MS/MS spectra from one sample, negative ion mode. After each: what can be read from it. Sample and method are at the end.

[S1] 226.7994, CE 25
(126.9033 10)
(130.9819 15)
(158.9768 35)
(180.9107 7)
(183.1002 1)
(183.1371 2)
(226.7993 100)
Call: Reads as inorganic or metal-containing ion. Elutes at 284 s.

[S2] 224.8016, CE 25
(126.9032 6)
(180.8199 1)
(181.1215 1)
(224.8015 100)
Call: Reads as inorganic or metal-containing ion. Elutes at 282 s.

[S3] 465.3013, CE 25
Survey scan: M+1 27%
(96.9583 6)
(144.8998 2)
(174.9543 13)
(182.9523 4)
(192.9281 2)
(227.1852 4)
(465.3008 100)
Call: Composition C27H45O4S-; not identified further. A better scan would help confirm this. Elutes at 284 s.

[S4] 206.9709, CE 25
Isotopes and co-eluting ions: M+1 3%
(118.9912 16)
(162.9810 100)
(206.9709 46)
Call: Reads as inorganic or metal-containing ion. A better scan would help confirm this. Elutes at 284 s.

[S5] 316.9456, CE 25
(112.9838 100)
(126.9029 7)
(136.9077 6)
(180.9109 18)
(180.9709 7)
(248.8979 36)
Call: Reads as inorganic or metal-containing ion. The spectrum may be mixed. Elutes at 283 s.

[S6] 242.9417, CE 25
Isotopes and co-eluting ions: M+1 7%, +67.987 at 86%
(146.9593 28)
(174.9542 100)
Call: Reads as inorganic or metal-containing ion. A better scan would help confirm this. Elutes at 283 s.

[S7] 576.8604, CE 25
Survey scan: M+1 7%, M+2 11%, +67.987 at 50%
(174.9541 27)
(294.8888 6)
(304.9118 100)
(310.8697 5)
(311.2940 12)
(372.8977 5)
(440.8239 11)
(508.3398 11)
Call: Reads as inorganic or metal-containing ion. Elutes at 283 s.

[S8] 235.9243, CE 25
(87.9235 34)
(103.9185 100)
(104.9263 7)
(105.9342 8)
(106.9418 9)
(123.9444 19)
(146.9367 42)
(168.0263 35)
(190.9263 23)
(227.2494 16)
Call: Reads as inorganic or metal-containing ion. Elutes at 282 s.

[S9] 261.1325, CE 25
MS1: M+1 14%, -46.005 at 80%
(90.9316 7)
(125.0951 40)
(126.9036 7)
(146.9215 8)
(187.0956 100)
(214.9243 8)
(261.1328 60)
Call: Ion formula probably C12H21O6-. A better scan would help confirm this. Elutes at 283 s.
Fragment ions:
  187.0956 C9H15O4- loss of C3H6O2
  261.1328 C12H21O6- precursor

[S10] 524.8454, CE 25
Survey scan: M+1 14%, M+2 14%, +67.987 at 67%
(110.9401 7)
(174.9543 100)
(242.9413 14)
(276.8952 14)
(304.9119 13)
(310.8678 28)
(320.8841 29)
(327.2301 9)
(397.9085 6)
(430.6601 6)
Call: Reads as inorganic or metal-containing ion. Elutes at 284 s.

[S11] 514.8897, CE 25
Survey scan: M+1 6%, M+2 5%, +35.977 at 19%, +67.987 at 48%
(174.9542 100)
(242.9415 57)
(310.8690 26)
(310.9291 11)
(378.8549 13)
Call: Reads as inorganic or metal-containing ion. Elutes at 282 s.

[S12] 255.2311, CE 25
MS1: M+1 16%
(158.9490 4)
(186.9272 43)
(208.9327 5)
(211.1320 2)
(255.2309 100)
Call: Reads as inorganic or metal-containing ion. Possibly formed in the source. Elutes at 284 s.

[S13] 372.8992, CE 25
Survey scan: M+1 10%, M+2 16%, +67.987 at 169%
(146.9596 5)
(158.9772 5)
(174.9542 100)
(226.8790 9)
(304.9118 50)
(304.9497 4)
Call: Reads as inorganic or metal-containing ion. Elutes at 283 s.

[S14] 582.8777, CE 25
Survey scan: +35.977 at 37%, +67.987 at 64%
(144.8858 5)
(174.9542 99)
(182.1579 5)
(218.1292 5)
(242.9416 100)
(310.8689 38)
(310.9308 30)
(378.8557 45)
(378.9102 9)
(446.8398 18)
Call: Reads as inorganic or metal-containing ion. Elutes at 283 s.

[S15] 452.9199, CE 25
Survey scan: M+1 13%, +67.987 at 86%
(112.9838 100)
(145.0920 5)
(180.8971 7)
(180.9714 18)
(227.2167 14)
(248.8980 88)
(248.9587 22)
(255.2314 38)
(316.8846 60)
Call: Reads as inorganic or metal-containing ion. Elutes at 284 s.

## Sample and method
Mass spectrometer: Thermo Q Exactive Plus Orbitrap
Sample: run type: pooled QC; method: negative mode, reversed phase C18; chromatography: Reversed phase; ACQUITY UPLC CSH C18 (100 x 2.1mm,1.7um); material: Liver
Dataset: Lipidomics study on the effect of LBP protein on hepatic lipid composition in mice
